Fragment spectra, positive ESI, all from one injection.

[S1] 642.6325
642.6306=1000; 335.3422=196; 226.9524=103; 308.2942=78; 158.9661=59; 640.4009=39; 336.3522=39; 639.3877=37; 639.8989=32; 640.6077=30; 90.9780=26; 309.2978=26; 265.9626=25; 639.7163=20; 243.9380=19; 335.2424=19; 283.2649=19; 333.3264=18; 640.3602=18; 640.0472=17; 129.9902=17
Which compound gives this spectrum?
Best ion formula, uncertain: C42H80N3O+. RT = 728 s

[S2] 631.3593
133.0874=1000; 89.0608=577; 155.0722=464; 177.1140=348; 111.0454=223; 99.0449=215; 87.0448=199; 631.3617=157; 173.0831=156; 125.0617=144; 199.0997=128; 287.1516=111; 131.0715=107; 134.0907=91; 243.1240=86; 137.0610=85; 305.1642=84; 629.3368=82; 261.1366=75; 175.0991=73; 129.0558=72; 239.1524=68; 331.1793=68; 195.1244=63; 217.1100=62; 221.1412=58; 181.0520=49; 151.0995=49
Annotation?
C28H55O15+; most likely C28H54O15 as [M+H]+. No structure assigned. Estimated probability 0.75. RT = 201 s.
Possible structures for C28H54O15 [M+H]+ (probability): OCCOCCOCCOCCOCCOCCOC1COC2C(OCCOCCOCCOCCOCCO)COC12 (in silico): 5%; O=C(O)CCCCC(=O)OCCOCCOCCOCCOCCOCCOCCOCCOCCOCCOCCO: 4%; O=C(CCCCC(=O)OCCOCCOCCOCCOCCOCCO)OCCOCCOCCOCCOCCO (in silico): 3%; not listed: 88%
Peaks: 631.3617 C28H55O15+ (precursor); 331.1793 C16H27O7+; 287.1516 C14H23O6+; 261.1366 C12H21O6+; 243.1240 C12H19O5+; 221.1412 C10H21O5+; 217.1100 C10H17O5+; 195.1244 C8H19O5+; 181.0520 C9H9O4+; 177.1140 C8H17O4+; 173.0831 C8H13O4+; 155.0722 C8H11O3+; 137.0610 C8H9O2+; 133.0874 C6H13O3+; 131.0715 C6H11O3+; 129.0558 C6H9O3+; 125.0617 C7H9O2+; 111.0454 C6H7O2+; 99.0449 C5H7O2+; 89.0608 C4H9O2+; 87.0448 C4H7O2+

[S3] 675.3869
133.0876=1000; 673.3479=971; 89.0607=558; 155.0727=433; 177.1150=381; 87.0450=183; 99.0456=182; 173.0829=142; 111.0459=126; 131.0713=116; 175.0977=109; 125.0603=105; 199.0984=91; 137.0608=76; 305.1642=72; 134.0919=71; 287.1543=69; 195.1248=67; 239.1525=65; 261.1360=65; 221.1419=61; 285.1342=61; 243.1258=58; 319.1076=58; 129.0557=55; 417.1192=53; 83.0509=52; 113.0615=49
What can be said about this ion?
Best ion formula, uncertain: C30H59O16+. This ion alone may not settle the call. Estimated probability 0.69. RT = 206 s.
Peaks: 285.1342 C14H21O6+; 261.1360 C12H21O6+; 243.1258 C12H19O5+; 199.0984 C10H15O4+; 195.1248 C8H19O5+; 175.0977 C8H15O4+; 173.0829 C8H13O4+; 137.0608 C8H9O2+; 133.0876 C6H13O3+; 131.0713 C6H11O3+; 129.0557 C6H9O3+; 125.0603 C7H9O2+; 113.0615 C6H9O2+; 111.0459 C6H7O2+; 99.0456 C5H7O2+; 89.0607 C4H9O2+; 87.0450 C4H7O2+; 83.0509 C5H7O+

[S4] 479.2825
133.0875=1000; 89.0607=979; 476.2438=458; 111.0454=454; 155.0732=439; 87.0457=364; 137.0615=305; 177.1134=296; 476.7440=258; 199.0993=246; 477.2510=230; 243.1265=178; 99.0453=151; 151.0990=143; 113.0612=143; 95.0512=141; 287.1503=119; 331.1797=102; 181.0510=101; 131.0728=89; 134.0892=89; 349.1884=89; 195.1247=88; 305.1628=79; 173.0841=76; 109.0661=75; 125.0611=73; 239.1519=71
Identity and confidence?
Best ion formula, uncertain: C27H43O5S+. Estimated probability 0.65. RT = 214 s.
Peaks: 287.1503 C18H23OS+; 199.0993 C10H15O4+; 195.1247 C8H19O5+; 181.0510 C9H9O4+; 125.0611 C7H9O2+; 113.0612 C6H9O2+; 111.0454 C6H7O2+; 109.0661 C7H9O+; 99.0453 C5H7O2+; 95.0512 C6H7O+; 87.0457 C4H7O2+

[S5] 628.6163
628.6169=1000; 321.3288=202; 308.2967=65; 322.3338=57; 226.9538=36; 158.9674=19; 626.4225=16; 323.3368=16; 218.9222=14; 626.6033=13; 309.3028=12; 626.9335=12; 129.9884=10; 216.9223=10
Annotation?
Tentatively CCCCCCCCC=CCCCCCCCC(=O)NCC[N+]1(C)CCN=C1CCCCCCCC=CCCCCCCCC or a related isomer (C41H78N3O, [M]+). Estimated probability 0.60. RT = 714 s.
Possible structures for C41H78N3O [M]+ (probability): CCCCCCCCC=CCCCCCCCC(=O)NCC[N+]1(C)CCN=C1CCCCCCCC=CCCCCCCCC: 60%; CCCCCCCCC=CCCCCCCCC(=O)NCCN1CC[N+](C)=C1CCCCCCCC=CCCCCCCCC: 4%; not listed: 36%
Peaks: 628.6169 C41H78N3O+ (precursor); 321.3288 C21H41N2+; 308.2967 C20H38NO+

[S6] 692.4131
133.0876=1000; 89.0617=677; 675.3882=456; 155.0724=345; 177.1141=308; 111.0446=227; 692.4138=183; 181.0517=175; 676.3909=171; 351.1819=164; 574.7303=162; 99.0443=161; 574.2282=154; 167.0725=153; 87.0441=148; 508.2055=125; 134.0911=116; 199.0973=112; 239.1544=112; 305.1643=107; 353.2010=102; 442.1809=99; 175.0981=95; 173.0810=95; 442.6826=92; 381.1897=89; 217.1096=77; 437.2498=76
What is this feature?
C30H62NO16+; most likely C30H58O16 as [M+NH4]+. No structure assigned. This scan alone may not settle the call. Estimated probability 0.84. RT = 208 s.
Possible structures for C30H58O16 [M+NH4]+ (probability): OCCOCCOCCOCCOCCOCCOC1COC2C(OCCOCCOCCOCCOCCOCCO)COC12 (in silico): 7%; O=C(O)CCCCC(=O)OCCOCCOCCOCCOCCOCCOCCOCCOCCOCCOCCOCCO: 3%; O=C(CCCCC(=O)OCCOCCOCCOCCOCCOCCO)OCCOCCOCCOCCOCCOCCO (in silico): 3%; not listed: 87%
Peaks: 692.4138 C30H62NO16+ (precursor); 675.3882 C30H59O16+ (NH3 lost); 351.1819 C19H27O6+; 199.0973 C10H15O4+; 181.0517 C9H9O4+; 177.1141 C8H17O4+; 175.0981 C8H15O4+; 173.0810 C8H13O4+; 155.0724 C8H11O3+; 133.0876 C6H13O3+; 111.0446 C6H7O2+; 99.0443 C5H7O2+; 89.0617 C4H9O2+; 87.0441 C4H7O2+

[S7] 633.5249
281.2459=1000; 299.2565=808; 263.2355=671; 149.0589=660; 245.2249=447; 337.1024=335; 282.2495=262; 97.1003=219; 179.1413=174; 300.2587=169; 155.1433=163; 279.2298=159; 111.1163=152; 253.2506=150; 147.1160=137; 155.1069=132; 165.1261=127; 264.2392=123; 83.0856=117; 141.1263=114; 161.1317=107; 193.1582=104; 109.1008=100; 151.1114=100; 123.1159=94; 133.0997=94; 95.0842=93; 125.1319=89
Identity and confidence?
Best ion formula, uncertain: C36H73O8+. This scan alone may not settle the call. Estimated probability 0.64. RT = 363 s.
Peaks: 299.2565 C18H35O3+; 281.2459 C18H33O2+; 279.2298 C18H31O2+; 263.2355 C18H31O+; 253.2506 C17H33O+; 245.2249 C18H29+; 193.1582 C13H21O+; 179.1413 C12H19O+; 165.1261 C11H17O+; 161.1317 C12H17+; 155.1433 C10H19O+; 155.1069 C9H15O2+; 151.1114 C10H15O+; 149.0589 C9H9O2+; 147.1160 C11H15+; 141.1263 C9H17O+; 133.0997 C10H13+; 125.1319 C9H17+; 123.1159 C9H15+; 111.1163 C8H15+; 109.1008 C8H13+; 97.1003 C7H13+; 95.0842 C7H11+; 83.0856 C6H11+

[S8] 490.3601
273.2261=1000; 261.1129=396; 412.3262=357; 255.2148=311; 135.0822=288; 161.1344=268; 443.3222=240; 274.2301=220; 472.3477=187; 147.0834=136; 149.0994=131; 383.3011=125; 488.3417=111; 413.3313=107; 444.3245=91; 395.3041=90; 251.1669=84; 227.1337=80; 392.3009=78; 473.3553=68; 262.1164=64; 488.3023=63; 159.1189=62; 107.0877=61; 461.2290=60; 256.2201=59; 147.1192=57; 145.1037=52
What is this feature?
C29H48NO5+; most likely C29H47NO5 as [M+H]+. No structure assigned. RT = 265 s

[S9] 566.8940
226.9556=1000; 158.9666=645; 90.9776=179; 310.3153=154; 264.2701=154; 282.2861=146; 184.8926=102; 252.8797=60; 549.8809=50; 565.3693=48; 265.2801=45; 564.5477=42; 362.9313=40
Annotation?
Reads as inorganic or metal-containing ion. Estimated probability 0.80. RT = 575 s

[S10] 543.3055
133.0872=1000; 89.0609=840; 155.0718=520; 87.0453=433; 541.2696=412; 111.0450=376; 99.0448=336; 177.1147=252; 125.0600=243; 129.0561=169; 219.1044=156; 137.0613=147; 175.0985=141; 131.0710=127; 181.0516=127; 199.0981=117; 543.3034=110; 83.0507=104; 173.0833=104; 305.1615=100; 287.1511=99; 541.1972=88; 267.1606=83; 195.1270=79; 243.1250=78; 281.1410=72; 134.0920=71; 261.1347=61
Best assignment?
Best ion formula, uncertain: C24H47O13+. This ion alone may not settle the call. Estimated probability 0.80. RT = 191 s.
Peaks: 543.3034 C24H47O13+ (precursor); 305.1615 C14H25O7+; 287.1511 C14H23O6+; 281.1410 C15H21O5+; 267.1606 C15H23O4+; 261.1347 C12H21O6+; 243.1250 C12H19O5+; 219.1044 C13H15O3+; 199.0981 C10H15O4+; 181.0516 C9H9O4+; 175.0985 C8H15O4+; 155.0718 C8H11O3+; 137.0613 C8H9O2+; 133.0872 C6H13O3+; 131.0710 C6H11O3+; 129.0561 C6H9O3+; 125.0600 C7H9O2+; 111.0450 C6H7O2+; 99.0448 C5H7O2+; 89.0609 C4H9O2+; 87.0453 C4H7O2+; 83.0507 C5H7O+

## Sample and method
Source: Homo sapiens
MS platform: impact
Study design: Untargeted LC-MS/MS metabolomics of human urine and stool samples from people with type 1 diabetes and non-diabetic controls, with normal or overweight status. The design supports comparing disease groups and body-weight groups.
Sample: method: C18 RP-UHPLC, positive mode, Bruker Maxis Impact; material: Stool
Project: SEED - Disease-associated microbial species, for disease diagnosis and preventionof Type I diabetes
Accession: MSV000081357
